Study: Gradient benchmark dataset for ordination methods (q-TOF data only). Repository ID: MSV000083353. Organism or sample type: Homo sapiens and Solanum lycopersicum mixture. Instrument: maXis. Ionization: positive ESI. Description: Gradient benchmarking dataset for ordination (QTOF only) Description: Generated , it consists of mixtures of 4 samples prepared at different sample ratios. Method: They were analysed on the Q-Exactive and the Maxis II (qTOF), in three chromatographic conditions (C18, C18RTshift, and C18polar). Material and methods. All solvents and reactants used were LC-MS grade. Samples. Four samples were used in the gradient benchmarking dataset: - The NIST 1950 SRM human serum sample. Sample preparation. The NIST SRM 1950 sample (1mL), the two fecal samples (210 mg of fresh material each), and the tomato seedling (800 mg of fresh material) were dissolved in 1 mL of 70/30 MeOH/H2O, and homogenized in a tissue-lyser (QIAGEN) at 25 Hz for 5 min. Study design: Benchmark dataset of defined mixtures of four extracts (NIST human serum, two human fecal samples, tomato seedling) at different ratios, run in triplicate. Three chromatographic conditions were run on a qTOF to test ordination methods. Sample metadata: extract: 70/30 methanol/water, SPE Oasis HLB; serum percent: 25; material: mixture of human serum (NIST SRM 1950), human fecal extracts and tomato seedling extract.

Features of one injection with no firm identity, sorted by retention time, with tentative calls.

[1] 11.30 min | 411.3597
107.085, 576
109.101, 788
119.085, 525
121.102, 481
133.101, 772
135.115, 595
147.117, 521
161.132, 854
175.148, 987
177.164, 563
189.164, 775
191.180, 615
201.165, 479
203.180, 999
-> Likely formula C29H46O ([M+H]+, ion C29H47O+). Class: Prenol lipids.
Candidates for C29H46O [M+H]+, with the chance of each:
- CC1(C)CCC2CCC3(C)C(=CCC4C5(C)CCC(=O)C(C)(C)C5CCC43C)C2C1 27%
- CC1CCC2(C)CCC3(C)C(=CCC4C5(C)CCC(=O)C(C)C5CCC43C)C2C1C 3%
- other 70%

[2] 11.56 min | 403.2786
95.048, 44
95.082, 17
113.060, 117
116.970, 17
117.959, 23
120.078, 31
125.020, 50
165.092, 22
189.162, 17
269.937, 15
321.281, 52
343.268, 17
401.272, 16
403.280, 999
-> No formula scored well. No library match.

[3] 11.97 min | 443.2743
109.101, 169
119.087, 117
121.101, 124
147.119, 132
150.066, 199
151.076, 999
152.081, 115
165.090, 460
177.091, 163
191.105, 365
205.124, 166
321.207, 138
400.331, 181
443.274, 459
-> Ion formula probably C25H40NaO5+. A better scan would help confirm this.

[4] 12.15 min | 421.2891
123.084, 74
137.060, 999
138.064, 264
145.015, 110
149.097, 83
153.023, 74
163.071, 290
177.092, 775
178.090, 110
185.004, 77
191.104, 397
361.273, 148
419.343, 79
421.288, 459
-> No formula scored well. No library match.

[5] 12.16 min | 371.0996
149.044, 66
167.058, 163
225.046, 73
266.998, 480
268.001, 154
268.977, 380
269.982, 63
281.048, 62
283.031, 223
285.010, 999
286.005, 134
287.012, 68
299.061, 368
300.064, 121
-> Likely siloxane background ion.

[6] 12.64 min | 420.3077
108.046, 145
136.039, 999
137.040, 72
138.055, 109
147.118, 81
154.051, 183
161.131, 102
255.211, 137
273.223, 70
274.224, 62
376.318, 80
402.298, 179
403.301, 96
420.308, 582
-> Losses from the precursor: H2O to 402.298. Likely formula C25H41NO4 ([M+H]+, ion C25H42NO4+). A better scan would help confirm this.

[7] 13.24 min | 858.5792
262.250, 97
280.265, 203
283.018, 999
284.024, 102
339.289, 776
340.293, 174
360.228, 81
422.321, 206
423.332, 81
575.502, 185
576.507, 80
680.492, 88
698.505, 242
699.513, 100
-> Ion formula probably C46H85NO11P+. A better scan would help confirm this.

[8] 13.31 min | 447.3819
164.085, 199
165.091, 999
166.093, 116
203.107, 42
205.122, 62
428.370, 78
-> Formula candidates: C29H51O3+ (score 0.39, explains 38%). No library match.

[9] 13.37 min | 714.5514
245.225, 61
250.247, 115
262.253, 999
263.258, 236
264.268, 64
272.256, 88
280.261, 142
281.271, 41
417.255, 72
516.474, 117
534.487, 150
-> Main product ions: 534.487 C34H64NO3+, 262.253 C18H32N+. Likely formula C40H75NO9 ([M+H]+, ion C40H76NO9+). Class: Sphingolipids.

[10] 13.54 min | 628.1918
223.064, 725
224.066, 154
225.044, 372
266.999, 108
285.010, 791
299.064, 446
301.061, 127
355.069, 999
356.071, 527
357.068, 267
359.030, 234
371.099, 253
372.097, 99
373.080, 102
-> Likely siloxane background ion.

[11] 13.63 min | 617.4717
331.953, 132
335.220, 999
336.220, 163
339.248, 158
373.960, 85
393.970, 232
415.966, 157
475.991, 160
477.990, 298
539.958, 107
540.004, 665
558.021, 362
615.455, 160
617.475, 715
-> Ion formula probably C36H66NaO6+. A better scan would help confirm this. Much of the strong signal is not assigned to this ion.

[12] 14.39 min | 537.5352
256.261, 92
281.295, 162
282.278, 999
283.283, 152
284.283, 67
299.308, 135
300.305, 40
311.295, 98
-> Assigned ions: 311.295 C20H39O2+, 282.278 C18H36NO+, 281.295 C18H37N2+. Tentatively N-[2-(hexadecanoylamino)ethyl]hexadecanamide, CCCCCCCCCCCCCCCC(=O)NCCNC(=O)CCCCCCCCCCCCCCC or a related isomer (C34H68N2O2, [M+H]+). Class: Fatty Acyls.
Candidates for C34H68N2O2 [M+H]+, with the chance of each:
- N-[2-(hexadecanoylamino)ethyl]hexadecanamide, CCCCCCCCCCCCCCCC(=O)NCCNC(=O)CCCCCCCCCCCCCCC 41%
- other 59%

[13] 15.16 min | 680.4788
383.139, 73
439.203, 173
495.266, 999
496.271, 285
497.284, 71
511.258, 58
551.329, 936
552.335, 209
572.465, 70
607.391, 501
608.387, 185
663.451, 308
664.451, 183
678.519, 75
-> [M+NH4]+ of C42H63O4P, probably Tris(2,4-di-tert-butylphenyl)phosphate, CC(C)(C)c1ccc(OP(=O)(Oc2ccc(C(C)(C)C)cc2C(C)(C)C)Oc2ccc(C(C)(C)C)cc2C(C)(C)C)c(C(C)(C)C)c1. Class: Organic phosphoric acids and derivatives.
Candidates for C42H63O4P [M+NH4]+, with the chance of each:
- Tris(2,4-di-tert-butylphenyl)phosphate, CC(C)(C)c1ccc(OP(=O)(Oc2ccc(C(C)(C)C)cc2C(C)(C)C)Oc2ccc(C(C)(C)C)cc2C(C)(C)C)c(C(C)(C)C)c1 78%
- other 22%

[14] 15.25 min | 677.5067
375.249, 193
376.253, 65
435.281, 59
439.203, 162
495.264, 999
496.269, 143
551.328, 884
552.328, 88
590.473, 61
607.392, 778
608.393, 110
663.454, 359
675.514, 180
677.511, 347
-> Ion formula probably C37H70N2NaO7+. Another ion of the same compound would help confirm this. Much of the strong signal is not assigned to this ion.

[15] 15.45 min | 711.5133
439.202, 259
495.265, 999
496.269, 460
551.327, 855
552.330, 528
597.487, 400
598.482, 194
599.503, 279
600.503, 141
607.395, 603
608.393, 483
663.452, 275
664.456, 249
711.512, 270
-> No formula scored well. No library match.

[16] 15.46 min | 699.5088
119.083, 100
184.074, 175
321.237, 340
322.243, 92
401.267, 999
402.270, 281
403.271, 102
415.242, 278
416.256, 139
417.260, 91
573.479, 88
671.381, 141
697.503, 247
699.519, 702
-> Ion formula probably C41H72NaO7+. A better scan would help confirm this.

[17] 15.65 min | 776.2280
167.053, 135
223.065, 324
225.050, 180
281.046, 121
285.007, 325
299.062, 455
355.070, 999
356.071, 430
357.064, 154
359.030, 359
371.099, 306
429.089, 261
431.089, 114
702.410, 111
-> Likely siloxane background ion.
